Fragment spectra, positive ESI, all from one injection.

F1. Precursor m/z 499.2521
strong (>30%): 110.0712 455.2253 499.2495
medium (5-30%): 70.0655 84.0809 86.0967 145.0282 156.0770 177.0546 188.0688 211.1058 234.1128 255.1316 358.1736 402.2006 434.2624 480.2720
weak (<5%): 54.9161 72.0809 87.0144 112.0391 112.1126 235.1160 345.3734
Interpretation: By mass alone: 112.1126 C7H14N+, 112.0391 C5H6NO2+, 110.0712 C5H8N3+, 86.0967 C5H12N+, 84.0809 C5H10N+, 72.0809 C4H10N+, 70.0655 C4H8N+. RT = 3.1 min

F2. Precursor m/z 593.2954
strong (>30%): 140.0704 [C7H10NO2+] 148.0755 [C9H10NO+] 164.0707 [C9H10NO2+] 166.0861 [C9H12NO2+] 311.1383 [C18H19N2O3+] 452.2183 [C25H30N3O5+]
medium (5-30%): 70.0654 [C4H8N+] 122.0597 [C7H8NO+] 287.1384 [C16H19N2O3+] 307.1639 [C16H23N2O4+] 310.1253 312.1446 313.1536 [C18H21N2O3+] 453.2203 593.3036 [C32H41N4O7+ (precursor)]
weak (<5%): 80.9252 82.8837 86.0963 [C5H12N+]
Interpretation: Ion C32H41N4O7+, likely [M+H]+ of C32H40N4O7; structure open. RT = 3.2 min

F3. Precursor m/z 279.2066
strong (>30%): 86.0965 [C5H12N+]
medium (5-30%): 84.0809 [C5H10N+] 120.0809 [C8H10N+] 166.0865 [C9H12NO2+] 209.1292 [C11H17N2O2+ loss of C5H10] 218.1903 [C15H24N+ loss of CH3NO2] 279.2068 [C16H27N2O2+ (precursor)]
weak (<5%): 70.0654 80.0496 95.0857 127.8371 130.0869 148.1117 150.1277 165.0532 179.1548 231.1131 234.1856 261.1469
Interpretation: Ion formula probably C16H27N2O2+. This scan alone may not settle the call. RT = 3.2 min

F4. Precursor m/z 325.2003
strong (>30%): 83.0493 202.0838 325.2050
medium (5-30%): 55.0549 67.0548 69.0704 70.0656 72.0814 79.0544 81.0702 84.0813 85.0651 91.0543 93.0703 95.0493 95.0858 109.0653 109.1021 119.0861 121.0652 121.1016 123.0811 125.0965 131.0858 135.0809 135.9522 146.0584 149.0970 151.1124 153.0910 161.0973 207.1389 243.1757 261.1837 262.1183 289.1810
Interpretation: By mass alone: 151.1124 C10H15O+, 135.0809 C9H11O+, 131.0858 C10H11+, 125.0965 C8H13O+, 123.0811 C8H11O+, 121.1016 C9H13+, 121.0652 C8H9O+, 119.0861 C9H11+, 109.0653 C7H9O+, 95.0858 C7H11+, 95.0493 C6H7O+, 93.0703 C7H9+, 91.0543 C7H7+, 85.0651 C5H9O+, 84.0813 C5H10N+, 83.0493 C5H7O+, 81.0702 C6H9+, 79.0544 C6H7+, 72.0814 C4H10N+, 70.0656 C4H8N+, 69.0704 C5H9+, 67.0548 C5H7+, 55.0549 C4H7+. RT = 3.2 min

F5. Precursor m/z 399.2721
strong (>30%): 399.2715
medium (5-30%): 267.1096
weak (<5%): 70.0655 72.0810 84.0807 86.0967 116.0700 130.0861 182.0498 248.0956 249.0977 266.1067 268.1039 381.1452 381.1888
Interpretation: By mass alone: 116.0700 C5H10NO2+, 86.0967 C5H12N+, 84.0807 C5H10N+, 72.0810 C4H10N+, 70.0655 C4H8N+. RT = 3.2 min

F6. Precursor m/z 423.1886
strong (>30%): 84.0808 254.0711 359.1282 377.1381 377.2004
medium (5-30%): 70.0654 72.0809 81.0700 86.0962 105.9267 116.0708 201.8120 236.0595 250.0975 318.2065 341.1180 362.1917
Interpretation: By mass alone: 116.0708 C5H10NO2+, 86.0962 C5H12N+, 84.0808 C5H10N+, 81.0700 C6H9+, 72.0809 C4H10N+, 70.0654 C4H8N+. RT = 3.2 min

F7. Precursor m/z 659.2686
strong (>30%): 163.0605 329.1459 335.1362 474.1986 [C25H29N3NaO5+] 615.2777 [C32H40N4NaO7+ loss of CO2]
medium (5-30%): 56.0213 61.9966 82.8752 283.1049 291.1469 [C17H20N2NaO+] 309.1209 [C16H18N2NaO3+] 333.1231 [C20H17N2O3+] 334.1267 [C15H21NNaO6+] 336.1412 353.1684 475.2031 508.9236
Interpretation: Ion formula probably C33H40N4NaO9+. RT = 3.2 min

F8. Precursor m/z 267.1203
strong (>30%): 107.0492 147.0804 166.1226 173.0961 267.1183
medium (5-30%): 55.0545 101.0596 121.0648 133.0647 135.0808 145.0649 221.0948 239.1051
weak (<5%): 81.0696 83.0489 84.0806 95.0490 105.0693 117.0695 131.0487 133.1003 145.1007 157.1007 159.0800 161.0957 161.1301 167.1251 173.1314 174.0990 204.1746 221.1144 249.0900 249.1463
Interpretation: Formula candidates: C12H20NaO5+ (score 0.08, explains 81%). By mass alone: 101.0596 C5H9O2+, 55.0545 C4H7+. RT = 3.2 min

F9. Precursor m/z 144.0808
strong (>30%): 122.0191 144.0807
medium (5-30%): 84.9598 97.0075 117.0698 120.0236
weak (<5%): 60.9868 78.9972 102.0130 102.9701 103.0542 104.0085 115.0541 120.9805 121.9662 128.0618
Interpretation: The ion is C10H10N+. Another ion of the same compound would help confirm this. RT = 3.2 min

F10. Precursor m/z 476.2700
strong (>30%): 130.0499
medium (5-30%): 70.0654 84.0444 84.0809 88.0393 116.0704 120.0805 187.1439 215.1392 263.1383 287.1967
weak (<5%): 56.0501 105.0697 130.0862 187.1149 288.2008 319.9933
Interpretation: By mass alone: 130.0499 C5H8NO3+, 120.0805 C8H10N+, 116.0704 C5H10NO2+, 88.0393 C3H6NO2+, 84.0809 C5H10N+, 84.0444 C4H6NO+, 70.0654 C4H8N+. RT = 3.2 min

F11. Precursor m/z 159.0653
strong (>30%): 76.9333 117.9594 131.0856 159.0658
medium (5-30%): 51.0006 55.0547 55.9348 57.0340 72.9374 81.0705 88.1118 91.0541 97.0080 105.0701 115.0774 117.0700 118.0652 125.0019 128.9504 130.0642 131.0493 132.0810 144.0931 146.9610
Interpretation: Ion formula probably C7H11O4+. This scan alone may not settle the call. RT = 3.2 min

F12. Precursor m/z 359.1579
strong (>30%): 204.0631 [C9H11NNaO3+] 359.1575 [C17H24N2NaO5+ (precursor)]
medium (5-30%): 86.0966 [C5H12N+] 206.0425 [C8H9NNaO4+]
weak (<5%): 70.0654 84.0807 91.0542 95.0490 131.0491 146.0573 [C7H9NNaO+] 199.1801 203.0556 213.1245 221.0655 283.1383 289.2784 327.1309 [C16H20N2NaO4+ loss of CH4O]
Interpretation: Ion formula probably C17H24N2NaO5+. RT = 3.2 min

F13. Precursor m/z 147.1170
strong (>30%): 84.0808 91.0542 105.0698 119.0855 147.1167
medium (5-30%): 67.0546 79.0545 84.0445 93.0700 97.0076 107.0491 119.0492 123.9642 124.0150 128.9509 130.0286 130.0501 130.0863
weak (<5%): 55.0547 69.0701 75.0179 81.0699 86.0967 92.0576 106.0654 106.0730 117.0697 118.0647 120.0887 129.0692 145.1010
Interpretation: Mass differences fit C2H4 to 119.0855, C3H6 to 105.0698, C4H8 to 91.0542. By mass alone: 119.0855 C9H11+, 105.0698 C8H9+, 93.0700 C7H9+, 91.0542 C7H7+, 79.0545 C6H7+, 67.0546 C5H7+. RT = 3.2 min

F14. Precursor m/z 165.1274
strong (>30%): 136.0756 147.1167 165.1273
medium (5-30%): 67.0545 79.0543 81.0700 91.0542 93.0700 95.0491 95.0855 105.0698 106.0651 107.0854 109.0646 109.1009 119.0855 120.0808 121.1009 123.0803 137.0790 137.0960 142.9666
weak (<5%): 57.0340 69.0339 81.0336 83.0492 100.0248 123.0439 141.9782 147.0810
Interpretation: Mass differences fit H2O to 147.1167, C2H6O to 119.0855. By mass alone: 147.1167 C11H15+, 137.0960 C9H13O+, 121.1009 C9H13+, 120.0808 C8H10N+, 119.0855 C9H11+, 109.1009 C8H13+, 109.0646 C7H9O+, 107.0854 C8H11+, 106.0651 C7H8N+, 105.0698 C8H9+, 95.0855 C7H11+, 95.0491 C6H7O+, 93.0700 C7H9+, 91.0542 C7H7+, 81.0700 C6H9+, 79.0543 C6H7+, 67.0545 C5H7+. RT = 3.1 min

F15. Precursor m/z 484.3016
strong (>30%): 110.0714 [C5H8N3+] 156.0767 [C6H10N3O2+] 484.3011 [C24H42N3O7+ (precursor)]
medium (5-30%): 84.0808 [C5H10N+] 282.1816 [C14H24N3O3+] 354.2039 438.2957 [C23H40N3O5+ loss of CH2O2]
weak (<5%): 65.0457 67.0547 [C5H7+] 70.0654 [C4H8N+] 75.0082 [C2H3O3+] 78.9668 86.0966 [C5H12N+] 95.0856 [C7H11+] 236.1743 295.1838
Interpretation: Ion formula probably C24H42N3O7+. RT = 3.2 min

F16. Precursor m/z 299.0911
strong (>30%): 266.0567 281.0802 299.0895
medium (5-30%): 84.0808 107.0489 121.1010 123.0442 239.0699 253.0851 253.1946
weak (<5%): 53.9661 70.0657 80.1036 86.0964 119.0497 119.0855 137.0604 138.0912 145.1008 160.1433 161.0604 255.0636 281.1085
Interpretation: Mass differences fit H2O to 281.0802, CH2O2 to 253.0851. By mass alone: 145.1008 C11H13+, 123.0442 C7H7O2+, 84.0808 C5H10N+. RT = 3.2 min

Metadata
Organism: Mus musculus
Acquired on: Q Exactive
Material: stool
Latitude and longitude as deposited: 42.06 N, 87.67 W
Sleep: ad libitum
Extract: methanol-water (1:1)
Time: necropsy
Method: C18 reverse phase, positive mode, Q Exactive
Strain: C57BL/6N
Treatment: BBS (control)
Data set: ONR Primary - Stool
